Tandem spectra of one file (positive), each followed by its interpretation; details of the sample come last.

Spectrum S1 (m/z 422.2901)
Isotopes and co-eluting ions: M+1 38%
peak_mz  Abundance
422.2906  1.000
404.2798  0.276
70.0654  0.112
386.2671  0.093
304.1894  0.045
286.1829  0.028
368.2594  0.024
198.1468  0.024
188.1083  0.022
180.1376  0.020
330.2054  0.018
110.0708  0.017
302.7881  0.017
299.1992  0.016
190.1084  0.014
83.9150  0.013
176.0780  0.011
Best ion formula, uncertain: C24H40NO5+. This scan alone may not settle the call. Confidence 0.88. It comes off at 449 s. Collision energy 32.
Annotated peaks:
70.0654 C4H8N+
180.1376 C11H18NO+
190.1084 C8H16NO4+
368.2594 C24H34NO2+ loss of 3 H2O
404.2798 C24H38NO4+ loss of H2O
422.2906 precursor

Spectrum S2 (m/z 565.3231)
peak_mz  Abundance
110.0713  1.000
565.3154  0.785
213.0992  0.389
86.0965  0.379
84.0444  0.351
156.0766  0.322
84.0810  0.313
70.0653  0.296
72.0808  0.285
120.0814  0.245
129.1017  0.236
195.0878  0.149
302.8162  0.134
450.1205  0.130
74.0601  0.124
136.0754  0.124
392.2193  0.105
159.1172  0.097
By mass alone: 159.1172 C12H15+, 156.0766 C6H10N3O2+, 136.0754 C8H10NO+, 120.0814 C8H10N+, 110.0713 C5H8N3+, 86.0965 C5H12N+, 84.0810 C5H10N+, 84.0444 C4H6NO+, 74.0601 C3H8NO+, 72.0808 C4H10N+, 70.0653 C4H8N+. Commonly read as 120.0814 (phenylalanine immonium), 110.0713 (histidine immonium), 86.0965 (leucine or isoleucine immonium), though other structures fit. Candidate ion formulas, none certain: C28H45N4O8+ (86% of fragment height). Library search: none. It comes off at 451 s. Collision energy 32.

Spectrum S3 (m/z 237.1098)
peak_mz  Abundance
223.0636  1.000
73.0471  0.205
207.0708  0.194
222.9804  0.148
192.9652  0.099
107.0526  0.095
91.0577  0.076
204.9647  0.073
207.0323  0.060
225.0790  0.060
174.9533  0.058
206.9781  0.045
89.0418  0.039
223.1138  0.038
Likely siloxane background ion. Confidence 0.95. The spectrum may be mixed. It comes off at 446 s. Collision energy 32.

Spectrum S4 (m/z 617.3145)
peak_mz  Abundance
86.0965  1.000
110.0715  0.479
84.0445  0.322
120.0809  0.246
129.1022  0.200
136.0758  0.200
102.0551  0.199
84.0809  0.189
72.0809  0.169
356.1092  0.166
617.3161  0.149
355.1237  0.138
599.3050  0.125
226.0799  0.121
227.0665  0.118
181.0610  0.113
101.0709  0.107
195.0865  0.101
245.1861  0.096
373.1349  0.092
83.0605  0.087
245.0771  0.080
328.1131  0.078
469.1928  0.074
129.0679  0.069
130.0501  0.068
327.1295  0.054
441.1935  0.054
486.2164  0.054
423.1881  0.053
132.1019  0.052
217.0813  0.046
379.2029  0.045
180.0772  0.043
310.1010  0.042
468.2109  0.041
Likely formula C26H44N6O11 ([M+H]+, ion C26H45N6O11+). This scan alone may not settle the call. Confidence 0.91. The spectrum may be mixed. It comes off at 452 s. Collision energy 32.
Annotated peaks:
72.0809 C4H10N+
83.0605 C4H7N2+
84.0445 C4H6NO+
84.0809 C5H10N+
86.0965 C5H12N+
101.0709 C4H9N2O+
102.0551 C4H8NO2+
110.0715 C5H8N3+
120.0809 C8H10N+
129.1022 C6H13N2O+
130.0501 C5H8NO3+
132.1019 C6H14NO2+
136.0758 C8H10NO+
180.0772 C8H10N3O2+
181.0610 C8H9N2O3+
195.0865 C7H15O6+
217.0813 C8H13N2O5+
227.0665 C9H11N2O5+
245.0771 C9H13N2O6+
245.1861 C12H25N2O3+
355.1237 C13H23O11+
356.1092 C14H18N3O8+
373.1349 C14H21N4O8+
379.2029 C23H27N2O3+
423.1881 C19H27N4O7+ loss of C7H18N2O4
441.1935 C14H29N6O10+ loss of C12H16O
469.1928 C20H29N4O9+ loss of C6H16N2O2
599.3050 C26H43N6O10+ loss of H2O
617.3161 precursor

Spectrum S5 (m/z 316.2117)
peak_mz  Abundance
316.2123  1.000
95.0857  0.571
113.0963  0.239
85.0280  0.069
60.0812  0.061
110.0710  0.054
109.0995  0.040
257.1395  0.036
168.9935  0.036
Likely formula C16H29NO5 ([M+H]+, ion C16H30NO5+). Confidence 0.88. It comes off at 447 s. Collision energy 32.
Annotated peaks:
60.0812 C3H10N+
85.0280 C4H5O2+
95.0857 C7H11+
113.0963 C7H13O+
257.1395 C13H21O5+ loss of C3H9N
316.2123 precursor

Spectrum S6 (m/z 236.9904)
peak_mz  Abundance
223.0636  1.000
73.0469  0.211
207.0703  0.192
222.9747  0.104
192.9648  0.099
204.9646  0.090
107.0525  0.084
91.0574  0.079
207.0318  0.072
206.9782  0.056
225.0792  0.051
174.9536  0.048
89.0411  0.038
Likely siloxane background ion. Confidence 0.95. The spectrum may be mixed. It comes off at 448 s. Collision energy 32.

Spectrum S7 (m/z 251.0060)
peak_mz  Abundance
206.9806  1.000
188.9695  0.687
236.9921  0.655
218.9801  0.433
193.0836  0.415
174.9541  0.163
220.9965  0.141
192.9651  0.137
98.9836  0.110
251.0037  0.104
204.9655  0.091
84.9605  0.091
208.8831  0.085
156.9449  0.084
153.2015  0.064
Likely inorganic or metal-containing ion. Confidence 0.80. The spectrum may be mixed. It comes off at 449 s. Collision energy 32.

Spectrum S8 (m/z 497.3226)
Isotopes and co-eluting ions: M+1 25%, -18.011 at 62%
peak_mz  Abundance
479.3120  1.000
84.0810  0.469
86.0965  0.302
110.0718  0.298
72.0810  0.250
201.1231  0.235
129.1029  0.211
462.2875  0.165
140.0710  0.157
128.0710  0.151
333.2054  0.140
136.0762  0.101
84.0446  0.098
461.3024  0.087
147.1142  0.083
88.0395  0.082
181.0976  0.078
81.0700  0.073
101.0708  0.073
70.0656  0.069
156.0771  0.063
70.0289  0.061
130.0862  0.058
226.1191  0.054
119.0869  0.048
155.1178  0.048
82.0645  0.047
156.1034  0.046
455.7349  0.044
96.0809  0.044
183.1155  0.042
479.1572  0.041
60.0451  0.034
Best ion formula, uncertain: C26H45N2O7+. This scan alone may not settle the call. Confidence 0.81. It comes off at 444 s. Collision energy 32.
Annotated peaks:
70.0289 C3H4NO+
70.0656 C4H8N+
72.0810 C4H10N+
81.0700 C6H9+
82.0645 C5H8N+
84.0446 C4H6NO+
84.0810 C5H10N+
86.0965 C5H12N+
88.0395 C3H6NO2+
96.0809 C6H10N+
101.0708 C4H9N2O+
128.0710 C6H10NO2+
129.1029 C6H13N2O+
130.0862 C6H12NO2+
136.0762 C8H10NO+
140.0710 C7H10NO2+
155.1178 C8H15N2O+
181.0976 C9H13N2O2+
201.1231 C9H17N2O3+
333.2054 C20H29O4+ loss of C6H16N2O3
461.3024 C26H41N2O5+ loss of 2 H2O
479.3120 C26H43N2O6+ loss of H2O

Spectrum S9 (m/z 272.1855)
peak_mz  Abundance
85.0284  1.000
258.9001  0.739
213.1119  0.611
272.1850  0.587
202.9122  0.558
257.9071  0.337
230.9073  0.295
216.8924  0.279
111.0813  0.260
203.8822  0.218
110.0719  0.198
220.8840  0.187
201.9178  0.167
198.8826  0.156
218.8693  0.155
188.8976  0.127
The ion is C14H26NO4+. This scan alone may not settle the call. Some main peaks are unassigned, so the spectrum may be mixed. The spectrum may be mixed. It comes off at 445 s. Collision energy 32.

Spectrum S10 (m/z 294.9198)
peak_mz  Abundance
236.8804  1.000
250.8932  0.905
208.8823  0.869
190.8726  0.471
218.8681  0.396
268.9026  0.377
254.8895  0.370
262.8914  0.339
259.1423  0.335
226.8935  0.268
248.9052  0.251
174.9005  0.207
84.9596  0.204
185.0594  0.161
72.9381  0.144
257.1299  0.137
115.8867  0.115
Likely inorganic or metal-containing ion. Confidence 0.80. It comes off at 447 s. Collision energy 32.

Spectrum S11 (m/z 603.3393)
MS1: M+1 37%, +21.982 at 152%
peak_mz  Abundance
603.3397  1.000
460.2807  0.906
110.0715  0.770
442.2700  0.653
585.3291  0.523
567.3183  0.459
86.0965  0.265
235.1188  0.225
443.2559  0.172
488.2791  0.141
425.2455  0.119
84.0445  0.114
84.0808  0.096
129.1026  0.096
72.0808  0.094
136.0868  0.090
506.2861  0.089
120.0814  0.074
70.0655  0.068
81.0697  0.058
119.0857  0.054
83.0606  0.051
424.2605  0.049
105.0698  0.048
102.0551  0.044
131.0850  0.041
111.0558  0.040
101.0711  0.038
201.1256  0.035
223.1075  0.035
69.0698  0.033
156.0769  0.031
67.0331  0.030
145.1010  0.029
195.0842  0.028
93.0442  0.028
Losses from the precursor: H2O to 585.3291, 2 H2O to 567.3183. Candidate ion formulas, none certain: C31H47N4O8+ (100% of fragment height). The first would be C31H46N4O8 as [M+H]+. Assuming C31H47N4O8+: fragment formulas: 585.3291 C31H45N4O7+, 567.3183 C31H43N4O6+, 506.2861 C26H40N3O7+, 460.2807 C25H38N3O5+, 443.2559 C25H35N2O5+, 442.2700 C25H36N3O4+, 424.2605 C25H34N3O3+, 235.1188 C11H15N4O2+, 136.0868 C7H10N3+, 131.0850 C10H11+, 129.1026 C6H13N2O+, 120.0814 C8H10N+, 119.0857 C9H11+, 111.0558 C5H7N2O+, 110.0715 C5H8N3+, 105.0698 C8H9+, 102.0551 C4H8NO2+, 101.0711 C4H9N2O+, 86.0965 C5H12N+, 84.0808 C5H10N+, 84.0445 C4H6NO+, 83.0606 C4H7N2+, 81.0697 C6H9+, 72.0808 C4H10N+, 70.0655 C4H8N+. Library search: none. It comes off at 445 s. Collision energy 32.

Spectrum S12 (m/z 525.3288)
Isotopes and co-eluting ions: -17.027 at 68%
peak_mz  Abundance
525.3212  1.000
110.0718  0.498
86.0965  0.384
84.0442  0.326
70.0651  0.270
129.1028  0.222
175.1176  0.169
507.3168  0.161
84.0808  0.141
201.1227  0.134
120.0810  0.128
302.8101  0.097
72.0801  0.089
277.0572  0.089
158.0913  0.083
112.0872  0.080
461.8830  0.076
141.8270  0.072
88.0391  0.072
By mass alone: 129.1028 C6H13N2O+, 120.0810 C8H10N+, 112.0872 C5H10N3+, 110.0718 C5H8N3+, 88.0391 C3H6NO2+, 86.0965 C5H12N+, 84.0808 C5H10N+, 84.0442 C4H6NO+, 70.0651 C4H8N+. Commonly read as 120.0810 (phenylalanine immonium), 110.0718 (histidine immonium), 86.0965 (leucine or isoleucine immonium), though other structures fit. Candidate ion formulas, none certain: C26H45N4O7+ (69% of fragment height). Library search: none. It comes off at 450 s. Collision energy 32.

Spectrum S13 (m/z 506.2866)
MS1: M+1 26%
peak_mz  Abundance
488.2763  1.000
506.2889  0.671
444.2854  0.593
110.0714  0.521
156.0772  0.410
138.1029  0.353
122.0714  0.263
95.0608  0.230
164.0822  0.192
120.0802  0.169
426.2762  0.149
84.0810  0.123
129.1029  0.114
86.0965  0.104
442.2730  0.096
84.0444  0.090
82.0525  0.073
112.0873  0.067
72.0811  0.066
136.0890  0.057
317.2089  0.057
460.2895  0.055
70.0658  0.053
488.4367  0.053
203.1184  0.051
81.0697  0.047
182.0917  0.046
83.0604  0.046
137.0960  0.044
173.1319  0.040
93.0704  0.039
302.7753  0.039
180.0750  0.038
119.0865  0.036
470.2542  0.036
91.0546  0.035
Likely formula C26H39N3O7 ([M+H]+, ion C26H40N3O7+). Confidence 0.77. It comes off at 448 s. Collision energy 32.
Annotated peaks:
70.0658 C4H8N+
72.0811 C4H10N+
81.0697 C6H9+
83.0604 C4H7N2+
84.0444 C4H6NO+
84.0810 C5H10N+
86.0965 C5H12N+
95.0608 C5H7N2+
110.0714 C5H8N3+
112.0873 C5H10N3+
120.0802 C8H10N+
122.0714 C6H8N3+
129.1029 C6H13N2O+
137.0960 C9H13O+
138.1029 C7H12N3+
156.0772 C6H10N3O2+
164.0822 C8H10N3O+
182.0917 C8H12N3O2+
203.1184 C12H15N2O+
426.2762 C25H36N3O3+ loss of CH4O4
444.2854 C25H38N3O4+ loss of CH2O3
488.2763 C26H38N3O6+ loss of H2O
506.2889 precursor

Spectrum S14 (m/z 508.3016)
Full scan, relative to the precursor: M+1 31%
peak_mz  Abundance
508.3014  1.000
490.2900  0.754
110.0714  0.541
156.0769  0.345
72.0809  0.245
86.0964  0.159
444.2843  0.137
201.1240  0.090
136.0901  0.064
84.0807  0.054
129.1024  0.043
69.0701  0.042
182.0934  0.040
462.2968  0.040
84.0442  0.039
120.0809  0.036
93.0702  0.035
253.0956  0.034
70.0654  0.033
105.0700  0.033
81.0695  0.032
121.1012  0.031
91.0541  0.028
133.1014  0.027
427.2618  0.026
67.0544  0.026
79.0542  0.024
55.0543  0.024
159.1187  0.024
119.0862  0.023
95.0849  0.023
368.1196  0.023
Likely formula C26H41N3O7 ([M+H]+, ion C26H42N3O7+). Confidence 0.78. It comes off at 454 s. Collision energy 32.
Annotated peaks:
69.0701 C5H9+
70.0654 C4H8N+
72.0809 C4H10N+
81.0695 C6H9+
84.0442 C4H6NO+
84.0807 C5H10N+
86.0964 C5H12N+
93.0702 C7H9+
105.0700 C8H9+
110.0714 C5H8N3+
120.0809 C8H10N+
121.1012 C9H13+
129.1024 C6H13N2O+
156.0769 C6H10N3O2+
182.0934 C8H12N3O2+
201.1240 C9H17N2O3+
444.2843 C22H40N2O7+•
462.2968 C25H40N3O5+ loss of CH2O2
490.2900 C26H40N3O6+ loss of H2O
508.3014 precursor

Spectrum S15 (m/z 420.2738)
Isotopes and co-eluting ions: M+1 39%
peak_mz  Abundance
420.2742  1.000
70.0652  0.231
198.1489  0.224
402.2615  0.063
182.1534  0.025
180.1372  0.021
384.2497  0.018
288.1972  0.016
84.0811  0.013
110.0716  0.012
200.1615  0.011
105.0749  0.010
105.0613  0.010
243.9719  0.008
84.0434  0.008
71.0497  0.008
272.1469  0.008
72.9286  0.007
Best ion formula, uncertain: C24H38NO5+. Confidence 0.66. It comes off at 452 s. Collision energy 32.
Annotated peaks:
70.0652 C4H8N+
84.0811 C5H10N+
182.1534 C11H20NO+
198.1489 C11H20NO2+
420.2742 precursor

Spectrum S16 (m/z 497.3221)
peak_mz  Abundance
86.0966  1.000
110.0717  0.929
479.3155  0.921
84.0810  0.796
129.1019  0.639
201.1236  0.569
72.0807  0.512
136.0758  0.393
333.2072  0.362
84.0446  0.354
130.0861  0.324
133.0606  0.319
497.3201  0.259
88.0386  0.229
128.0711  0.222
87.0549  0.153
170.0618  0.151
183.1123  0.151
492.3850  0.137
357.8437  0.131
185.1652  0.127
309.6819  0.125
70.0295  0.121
Best ion formula, uncertain: C26H45N2O7+. This scan alone may not settle the call. Confidence 0.81. The spectrum may be mixed. It comes off at 448 s. Collision energy 32.
Annotated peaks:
70.0295 C3H4NO+
72.0807 C4H10N+
84.0446 C4H6NO+
84.0810 C5H10N+
86.0966 C5H12N+
87.0549 C3H7N2O+
88.0386 C3H6NO2+
128.0711 C6H10NO2+
129.1019 C6H13N2O+
130.0861 C6H12NO2+
133.0606 C4H9N2O3+
136.0758 C8H10NO+
183.1123 C9H15N2O2+
185.1652 C10H21N2O+
201.1236 C9H17N2O3+
333.2072 C20H29O4+ loss of C6H16N2O3
497.3201 precursor

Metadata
Sample origin: Homo sapiens
Instrument: Thermo Q Exactive HF-X Orbitrap
Preparation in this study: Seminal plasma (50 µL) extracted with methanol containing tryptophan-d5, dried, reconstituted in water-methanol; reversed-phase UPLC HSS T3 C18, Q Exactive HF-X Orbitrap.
Material: seminal plasma
Clinical group: normal semen quality
Birth outcome: Live birth
Sample: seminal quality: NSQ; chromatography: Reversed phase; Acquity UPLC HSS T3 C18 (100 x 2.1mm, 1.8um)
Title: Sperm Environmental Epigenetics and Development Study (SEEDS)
